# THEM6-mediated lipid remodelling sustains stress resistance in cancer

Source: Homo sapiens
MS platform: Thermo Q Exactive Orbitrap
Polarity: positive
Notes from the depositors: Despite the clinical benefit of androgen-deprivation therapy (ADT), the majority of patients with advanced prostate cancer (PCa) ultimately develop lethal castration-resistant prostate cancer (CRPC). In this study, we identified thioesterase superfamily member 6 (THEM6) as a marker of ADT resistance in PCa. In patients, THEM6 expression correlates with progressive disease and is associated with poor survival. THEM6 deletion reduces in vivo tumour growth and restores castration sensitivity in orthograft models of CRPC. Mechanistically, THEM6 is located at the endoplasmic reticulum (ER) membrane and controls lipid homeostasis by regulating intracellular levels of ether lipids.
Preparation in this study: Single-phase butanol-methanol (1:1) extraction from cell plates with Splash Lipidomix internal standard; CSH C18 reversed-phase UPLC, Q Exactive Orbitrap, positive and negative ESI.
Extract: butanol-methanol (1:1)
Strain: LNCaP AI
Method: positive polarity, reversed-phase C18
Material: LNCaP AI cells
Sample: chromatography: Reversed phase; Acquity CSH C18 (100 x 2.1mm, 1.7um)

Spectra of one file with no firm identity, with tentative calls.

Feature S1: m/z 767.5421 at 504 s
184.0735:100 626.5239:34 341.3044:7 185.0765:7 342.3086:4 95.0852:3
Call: The ion is C43H77NO8P+. Likely class: Glycerophospholipids. What was isolated is the M+1 isotope of that ion.

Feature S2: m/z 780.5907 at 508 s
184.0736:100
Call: Best ion formula, uncertain: C45H83NO7P+. Likely class: Glycerophospholipids.
Annotated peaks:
184.0736 C5H15NO4P+

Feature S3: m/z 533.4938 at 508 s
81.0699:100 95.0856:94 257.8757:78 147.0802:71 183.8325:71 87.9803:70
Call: Best ion formula, uncertain: C35H65O3+.
Annotated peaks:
81.0699 C6H9+
95.0856 C7H11+
147.0802 C10H11O+

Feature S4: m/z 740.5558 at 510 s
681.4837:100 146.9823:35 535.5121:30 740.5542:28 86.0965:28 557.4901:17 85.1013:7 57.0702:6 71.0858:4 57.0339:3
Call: A weak lead: PC O-32:1, C40H80NO7P, [M+Na]+.
Annotated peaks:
57.0702 C4H9+
71.0858 C5H11+
85.1013 C6H13+
86.0965 C5H12N+
146.9823 C2H5NaO4P+
535.5121 C38H65N+•
557.4901 C35H66NaO3+
681.4837 C37H71NaO7P+ (loss of C3H9N)
740.5542 C40H80NNaO7P+ (precursor)

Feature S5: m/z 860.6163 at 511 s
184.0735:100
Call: Best ion formula, uncertain: C50H87NO8P+.
Annotated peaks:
184.0735 C5H15NO4P+

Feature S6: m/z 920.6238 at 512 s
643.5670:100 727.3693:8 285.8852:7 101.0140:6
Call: Probably PI 39:3, C48H87O13P, as [M+NH4]+.
Annotated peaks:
643.5670 C42H75O4+

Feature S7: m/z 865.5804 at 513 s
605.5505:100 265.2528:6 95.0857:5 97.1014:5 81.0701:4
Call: Ion C45H86O13P+, likely [M+H]+ of C45H85O13P; structure open. Likely class: Glycerophospholipids.
Annotated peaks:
95.0857 C7H11+
97.1014 C7H13+
265.2528 C18H33O+
605.5505 C39H73O4+

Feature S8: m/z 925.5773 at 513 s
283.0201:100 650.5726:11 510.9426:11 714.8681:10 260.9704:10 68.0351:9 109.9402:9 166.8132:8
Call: Probably PI 39:3, C48H87O13P, as [M+Na]+. This ion alone may not settle the call.
Annotated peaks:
283.0201 C6H13NaO9P+
